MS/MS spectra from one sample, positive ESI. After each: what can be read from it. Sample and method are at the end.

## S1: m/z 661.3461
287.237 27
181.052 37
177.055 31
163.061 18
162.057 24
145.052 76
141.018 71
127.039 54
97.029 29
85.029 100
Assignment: Small ions: 127.039 C6H7O3+, 97.029 C5H5O2+, 85.029 C4H5O2+. Retention time: 3.2 min.

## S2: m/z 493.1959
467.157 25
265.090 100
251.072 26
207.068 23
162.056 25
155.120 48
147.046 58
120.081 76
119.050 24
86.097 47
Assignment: Small ions: 120.081 C8H10N+, 86.097 C5H12N+. Retention time: 3.2 min.

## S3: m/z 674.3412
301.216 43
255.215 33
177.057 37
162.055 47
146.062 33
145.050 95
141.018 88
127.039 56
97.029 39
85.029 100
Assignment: Ion formula probably C32H52NO14+. Retention time: 3.2 min.
Annotated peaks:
m/z 85.029 C4H5O2+
m/z 97.029 C5H5O2+
m/z 127.039 C6H7O3+
m/z 141.018 C6H5O4+
m/z 145.050 C6H9O4+
m/z 162.055 C9H8NO2+
m/z 177.057 C13H7N+•
m/z 301.216 C20H29O2+

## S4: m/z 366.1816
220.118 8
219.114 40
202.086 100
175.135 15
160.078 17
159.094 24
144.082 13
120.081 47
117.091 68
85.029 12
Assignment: Small ions: 120.081 C8H10N+, 117.091 C6H13O2+, 85.029 C4H5O2+. Retention time: 3.2 min.

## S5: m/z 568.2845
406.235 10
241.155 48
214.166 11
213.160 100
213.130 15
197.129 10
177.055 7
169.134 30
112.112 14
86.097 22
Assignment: Ion formula probably C27H42N3O10+. Retention time: 3.2 min.
Annotated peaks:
m/z 86.097 C5H12N+
m/z 112.112 C7H14N+
m/z 169.134 C9H17N2O+
m/z 177.055 C10H9O3+
m/z 197.129 C10H17N2O2+
m/z 213.160 C11H21N2O2+
m/z 241.155 C12H21N2O3+
m/z 406.235 C21H32N3O5+

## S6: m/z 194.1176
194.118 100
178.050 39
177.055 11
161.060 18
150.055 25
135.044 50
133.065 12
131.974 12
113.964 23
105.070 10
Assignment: Likely formula C11H15NO2 ([M+H]+, ion C11H16NO2+). Retention time: 3.2 min.

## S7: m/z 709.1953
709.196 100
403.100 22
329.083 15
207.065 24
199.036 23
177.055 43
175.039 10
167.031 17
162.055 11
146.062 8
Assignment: Tentatively COc1cc(C=CC(=O)OC2C(O)C(CO)OC2(COC(C)=O)OC2OC(COC(C)=O)C(O)C(OC(C)=O)C2OC(C)=O)ccc1O or a related isomer (C30H38O18, [M+Na]+). Class: Carboxylic acids and derivatives. Retention time: 3.2 min.
Annotated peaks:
m/z 167.031 C6H8NaO4+
m/z 175.039 C10H7O3+
m/z 177.055 C10H9O3+
m/z 199.036 C10H8NaO3+
m/z 207.065 C11H11O4+
m/z 329.083 C12H18NaO9+
m/z 403.100 C18H20NaO9+
m/z 709.196 C30H38NaO18+ (precursor)

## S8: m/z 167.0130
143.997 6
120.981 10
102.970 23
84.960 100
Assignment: Likely inorganic or metal-containing ion. Retention time: 3.2 min.

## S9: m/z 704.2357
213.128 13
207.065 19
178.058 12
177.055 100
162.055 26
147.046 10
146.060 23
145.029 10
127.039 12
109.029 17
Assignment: Ion formula probably C30H42NO18+. Class: Carboxylic acids and derivatives. Retention time: 3.2 min.
Annotated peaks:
m/z 109.029 C6H5O2+
m/z 127.039 C6H7O3+
m/z 145.029 C9H5O2+
m/z 162.055 C9H8NO2+
m/z 177.055 C10H9O3+
m/z 207.065 C11H11O4+
m/z 213.128 C15H17O+

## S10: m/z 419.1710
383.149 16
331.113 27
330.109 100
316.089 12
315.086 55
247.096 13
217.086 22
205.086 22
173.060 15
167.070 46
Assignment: Likely syringaresinol, COc1cc(C2OCC3C(c4cc(OC)c(O)c(OC)c4)OCC23)cc(OC)c1O or a close isomer (C22H26O8, [M+H]+). Retention time: 3.3 min.
Annotated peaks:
m/z 167.070 C9H11O3+
m/z 173.060 C11H9O2+
m/z 205.086 C12H13O3+
m/z 217.086 C13H13O3+
m/z 247.096 C14H15O4+
m/z 315.086 C17H15O6+
m/z 330.109 C18H18O6+•
m/z 383.149 C22H23O6+
Ranked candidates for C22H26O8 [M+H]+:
syringaresinol, COc1cc(C2OCC3C(c4cc(OC)c(O)c(OC)c4)OCC23)cc(OC)c1O, p=0.42
not listed, p=0.58

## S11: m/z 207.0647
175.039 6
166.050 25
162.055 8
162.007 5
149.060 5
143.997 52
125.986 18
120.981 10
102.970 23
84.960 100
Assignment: Probably not a sample metabolite as such: calcium adduct ion, CaC5H15N2O4+. Retention time: 3.3 min.

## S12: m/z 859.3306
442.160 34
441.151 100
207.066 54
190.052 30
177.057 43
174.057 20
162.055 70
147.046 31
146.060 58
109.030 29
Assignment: Unassigned. Retention time: 3.3 min.

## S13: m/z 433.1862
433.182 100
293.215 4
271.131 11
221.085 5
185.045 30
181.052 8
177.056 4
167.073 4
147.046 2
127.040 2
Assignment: Small ions: 127.040 C6H7O3+. Retention time: 3.3 min.

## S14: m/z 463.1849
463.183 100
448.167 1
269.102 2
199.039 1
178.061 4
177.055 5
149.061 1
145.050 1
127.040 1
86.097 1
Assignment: Likely Diferuloyl putrescine, COc1cc(C=CC(=O)NCCCCNC(=O)C=Cc2ccc(O)c(OC)c2)ccc1O (C24H28N2O6, [M+Na]+). Class: Cinnamic acids and derivatives. This ion alone may not settle the call. Retention time: 3.3 min.
Annotated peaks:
m/z 86.097 C5H12N+
m/z 127.040 C7H6NNa+•
m/z 145.050 C6H9O4+
m/z 177.055 C10H9O3+ feruloyl acylium
m/z 199.039 C12H7O3+
m/z 269.102 C13H17O6+
m/z 463.183 C24H28N2NaO6+ (precursor)

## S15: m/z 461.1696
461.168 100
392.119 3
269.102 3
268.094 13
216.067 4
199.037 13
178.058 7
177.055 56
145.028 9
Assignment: Likely formula C24H26N2O6 ([M+Na]+, ion C24H26N2NaO6+). Class: Cinnamic acids and derivatives. Retention time: 3.3 min.
Annotated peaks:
m/z 145.028 C9H5O2+
m/z 177.055 C10H9O3+
m/z 199.037 C10H8NaO3+
m/z 216.067 C12H10NO3+
m/z 268.094 C14H15NNaO3+
m/z 269.102 C13H17O6+
m/z 461.168 C24H26N2NaO6+ (precursor)
Ranked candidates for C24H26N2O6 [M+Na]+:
COc1cc(C=CC(=O)NCC=CCNC(=O)C=Cc2ccc(O)c(OC)c2)ccc1O (in silico), p=0.10
COc1cc(C=CC(=O)NC2CCC2NC(=O)C=Cc2ccc(O)c(OC)c2)ccc1O (in silico), p=0.05
COc1ccc(C=CC(=O)NC2CC(NC(=O)C=Cc3ccc(OC)c(O)c3)C2)cc1O, p=0.04
COc1cc(C=CC(=O)N2CCN(C(=O)C=Cc3ccc(O)c(OC)c3)CC2)ccc1O, p=0.03
not listed, p=0.78

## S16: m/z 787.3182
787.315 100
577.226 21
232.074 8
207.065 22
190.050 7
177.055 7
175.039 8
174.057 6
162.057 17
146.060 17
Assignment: No confident match or formula. Retention time: 3.3 min.

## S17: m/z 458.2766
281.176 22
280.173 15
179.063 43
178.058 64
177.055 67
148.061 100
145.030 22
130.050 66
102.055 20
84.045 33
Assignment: Small ions: 130.050 C5H8NO3+, 102.055 C4H8NO2+, 84.045 C4H6NO+. Retention time: 3.3 min.

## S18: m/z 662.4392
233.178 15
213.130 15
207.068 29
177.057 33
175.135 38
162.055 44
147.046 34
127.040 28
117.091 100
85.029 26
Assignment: Small ions: 117.091 C6H13O2+, 85.029 C4H5O2+. Retention time: 3.3 min.

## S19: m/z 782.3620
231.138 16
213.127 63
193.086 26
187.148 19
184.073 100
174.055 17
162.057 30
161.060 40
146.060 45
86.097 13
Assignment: Small ions: 86.097 C5H12N+. Retention time: 3.3 min.

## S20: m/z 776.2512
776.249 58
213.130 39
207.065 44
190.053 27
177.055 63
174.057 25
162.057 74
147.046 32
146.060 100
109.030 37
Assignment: Unknown. Retention time: 3.4 min.

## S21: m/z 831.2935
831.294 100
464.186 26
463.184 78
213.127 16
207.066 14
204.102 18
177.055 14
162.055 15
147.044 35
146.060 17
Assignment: Ion formula probably C41H48N2NaO15+. This ion alone may not settle the call. Retention time: 3.4 min.
Annotated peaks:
m/z 146.060 C9H8NO+
m/z 147.044 C9H7O2+
m/z 162.055 C9H8NO2+
m/z 177.055 C10H9O3+
m/z 204.102 C12H14NO2+
m/z 207.066 C11H11O4+
m/z 213.127 C15H17O+
m/z 463.184 C24H28N2NaO6+
m/z 831.294 C41H48N2NaO15+ (precursor)

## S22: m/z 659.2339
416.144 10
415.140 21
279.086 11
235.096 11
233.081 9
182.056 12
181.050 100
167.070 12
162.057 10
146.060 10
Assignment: Likely formula C33H38O14 ([M+H]+, ion C33H39O14+). Retention time: 3.4 min.
Annotated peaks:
m/z 167.070 C9H11O3+
m/z 181.050 C9H9O4+
m/z 233.081 C13H13O4+
m/z 235.096 C13H15O4+
m/z 279.086 C14H15O6+
m/z 415.140 C22H23O8+

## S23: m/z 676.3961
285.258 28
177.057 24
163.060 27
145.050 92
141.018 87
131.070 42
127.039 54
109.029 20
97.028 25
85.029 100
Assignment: Small ions: 131.070 C6H11O3+, 127.039 C6H7O3+, 109.029 C6H5O2+, 97.028 C5H5O2+, 85.029 C4H5O2+. Retention time: 3.4 min.

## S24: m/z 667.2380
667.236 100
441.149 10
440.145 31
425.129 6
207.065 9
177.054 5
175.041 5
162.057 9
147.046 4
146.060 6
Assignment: Tentatively COc1cc(C(O)C(CO)Oc2c(OC)cc(C3OCC4C(c5cc(OC)c(O)c(OC)c5)OCC34)cc2OC)cc(OC)c1O or a related isomer (C33H40O13, [M+Na]+). Class: Furanoid lignans. Retention time: 3.4 min.
Annotated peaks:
m/z 177.054 C10H9O3+
m/z 207.065 C11H11O4+
m/z 425.129 C16H25O13+
m/z 440.145 C22H25NaO8+•
m/z 667.236 C33H40NaO13+ (precursor)
Ranked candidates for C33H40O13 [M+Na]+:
COc1cc(C(O)C(CO)Oc2c(OC)cc(C3OCC4C(c5cc(OC)c(O)c(OC)c5)OCC34)cc2OC)cc(OC)c1O, p=0.11
COc1cc(C2OCC3C(c4cc(OC)c(OC(CO)C(O)c5ccc(OC)c(O)c5OC)c(OC)c4)OCC23)cc(OC)c1O, p=0.03
not listed, p=0.86

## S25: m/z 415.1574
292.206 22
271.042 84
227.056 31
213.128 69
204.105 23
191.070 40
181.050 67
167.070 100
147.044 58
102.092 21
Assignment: Not annotated. Retention time: 3.4 min.

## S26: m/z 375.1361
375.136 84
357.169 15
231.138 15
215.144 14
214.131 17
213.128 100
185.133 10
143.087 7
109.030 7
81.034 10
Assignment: Ion formula probably C17H24N2NaO4S+. This ion alone may not settle the call. Retention time: 3.4 min.
Annotated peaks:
m/z 81.034 C5H5O+
m/z 185.133 C14H17+
m/z 215.144 C15H19O+
m/z 231.138 C15H19O2+
m/z 375.136 C17H24N2NaO4S+ (precursor)

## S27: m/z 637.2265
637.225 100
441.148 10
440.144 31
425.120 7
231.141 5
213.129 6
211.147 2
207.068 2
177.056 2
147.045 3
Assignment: Tentatively buddlenol C, COc1cc(C(O)C(CO)Oc2c(OC)cc(C3OCC4C(c5cc(OC)c(O)c(OC)c5)OCC34)cc2OC)ccc1O or a related isomer (C32H38O12, [M+Na]+). A better scan would help confirm this. Retention time: 3.4 min.
Annotated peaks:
m/z 425.120 C21H22NaO8+
m/z 440.144 C22H25NaO8+•
m/z 637.225 C32H38NaO12+ (precursor)
Ranked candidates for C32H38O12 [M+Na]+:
buddlenol C, COc1cc(C(O)C(CO)Oc2c(OC)cc(C3OCC4C(c5cc(OC)c(O)c(OC)c5)OCC34)cc2OC)ccc1O, p=0.36
COc1cc(C(O)C(OC)Oc2c(OC)cc(C3OCC4C(c5cc(OC)c(O)c(OC)c5)OCC34)cc2OC)ccc1O, p=0.03
COc1cc(C(O)C(CO)Oc2c(OC)cc(C3OC(c4cc(OC)c(O)c(OC)c4)C4COCC34)cc2OC)ccc1O, p=0.03
COc1cc(C2OCC3C(c4cc(OC)c(OC(CO)C(O)c5cccc(O)c5OC)c(OC)c4)OCC23)cc(OC)c1O, p=0.03
COc1ccc(C(O)C(CO)Oc2c(OC)cc(C3OCC4C(c5cc(OC)c(O)c(OC)c5)OCC34)cc2OC)cc1O, p=0.03
not listed, p=0.52

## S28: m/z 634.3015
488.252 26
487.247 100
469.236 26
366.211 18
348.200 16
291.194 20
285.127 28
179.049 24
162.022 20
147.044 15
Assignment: Likely formula C28H47N3O11S ([M+H]+, ion C28H48N3O11S+). Retention time: 3.4 min.
Annotated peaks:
m/z 147.044 C9H7O2+
m/z 162.022 C5H8NO3S+
m/z 348.200 C20H30NO2S+
m/z 366.211 C20H32NO3S+
m/z 469.236 C23H37N2O6S+
m/z 487.247 C23H39N2O7S+
Ranked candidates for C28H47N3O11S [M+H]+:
CCCCCC(O)C=CC1C(SCC(NC(=O)CCC(N)C(=O)O)C(=O)NCC(=O)O)CC(O)C1CC(O)CCC(=O)O (in silico), p=0.15
not listed, p=0.85

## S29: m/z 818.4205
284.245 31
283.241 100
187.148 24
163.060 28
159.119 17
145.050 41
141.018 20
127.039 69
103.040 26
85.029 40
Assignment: Small ions: 127.039 C6H7O3+, 85.029 C4H5O2+. Retention time: 3.5 min.

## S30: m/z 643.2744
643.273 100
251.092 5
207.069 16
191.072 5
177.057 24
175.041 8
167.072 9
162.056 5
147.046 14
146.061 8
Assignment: No annotation. Retention time: 3.5 min.

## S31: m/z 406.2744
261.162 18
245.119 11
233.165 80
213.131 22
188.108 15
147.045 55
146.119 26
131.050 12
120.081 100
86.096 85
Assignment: Small ions: 120.081 C8H10N+, 86.096 C5H12N+. Retention time: 3.5 min.

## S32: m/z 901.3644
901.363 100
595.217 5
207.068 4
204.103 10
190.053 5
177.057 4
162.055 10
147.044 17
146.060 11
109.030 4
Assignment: Ion formula probably C48H54N4NaO12+. This ion alone may not settle the call. Retention time: 3.5 min.
Annotated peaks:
m/z 146.060 C9H8NO+
m/z 147.044 C9H7O2+
m/z 162.055 C9H8NO2+
m/z 177.057 C13H7N+•
m/z 204.103 C12H14NO2+
m/z 207.068 C14H9NO+•
m/z 901.363 C48H54N4NaO12+ (precursor)

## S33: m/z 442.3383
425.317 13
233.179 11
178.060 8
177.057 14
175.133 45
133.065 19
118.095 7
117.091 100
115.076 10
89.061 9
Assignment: Likely PPG (7), CC(O)COC(C)COC(C)COC(C)COC(C)COC(C)COC(C)CO (C21H44O8, [M+NH4]+). Class: Organooxygen compounds. Retention time: 3.5 min.
Annotated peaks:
m/z 89.061 C4H9O2+ (*COC(C)CO)
m/z 117.091 C6H13O2+
m/z 133.065 C9H9O+
m/z 175.133 C9H19O3+
m/z 233.179 C15H23NO+•
Ranked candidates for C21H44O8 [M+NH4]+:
PPG (7), CC(O)COC(C)COC(C)COC(C)COC(C)COC(C)COC(C)CO, p=0.73
CC(O)COCC(C)OCC(C)OCC(C)OCC(C)OCC(C)OCC(C)O, p=0.04
not listed, p=0.23

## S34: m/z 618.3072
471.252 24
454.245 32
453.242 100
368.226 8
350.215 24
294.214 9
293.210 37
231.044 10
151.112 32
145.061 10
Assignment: Ion formula probably C28H48N3O10S+. Retention time: 3.5 min.
Annotated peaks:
m/z 145.061 C5H9N2O3+
m/z 151.112 C10H15O+
m/z 293.210 C18H29O3+
m/z 350.215 C20H32NO2S+
m/z 368.226 C20H34NO3S+
m/z 453.242 C23H37N2O5S+
m/z 471.252 C23H39N2O6S+
Ranked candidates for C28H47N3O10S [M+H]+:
CCCCCC(O)C(C=CC(=O)CCCCCCCC(=O)O)SCC(NC(=O)CCC(N)C(=O)O)C(=O)NCC(=O)O (in silico), p=0.13
not listed, p=0.87

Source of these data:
Source: Zea mays
Mass spectrometer: Q-Exactive
Preparation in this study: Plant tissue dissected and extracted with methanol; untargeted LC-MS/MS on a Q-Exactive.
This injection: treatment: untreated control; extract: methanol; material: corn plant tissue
Title: Corn-Bacillus Interaction V
Tags: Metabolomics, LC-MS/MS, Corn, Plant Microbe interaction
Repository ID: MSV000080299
